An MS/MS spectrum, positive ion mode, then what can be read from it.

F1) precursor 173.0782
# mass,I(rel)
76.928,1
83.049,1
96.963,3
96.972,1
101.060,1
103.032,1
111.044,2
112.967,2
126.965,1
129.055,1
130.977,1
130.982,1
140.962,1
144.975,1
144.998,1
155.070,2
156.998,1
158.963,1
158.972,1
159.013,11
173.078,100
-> Ion formula probably C6H14NaO4+. This ion alone may not settle the call. Observed at 1497 s.

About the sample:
Mass spectrometer: Q Exactive HF
Setting: river, Luxembourg monitoring
Method: LC-HRMS Q Exactive HF, positive mode
Extract: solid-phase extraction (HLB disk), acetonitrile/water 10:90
Material: river surface water
Dataset: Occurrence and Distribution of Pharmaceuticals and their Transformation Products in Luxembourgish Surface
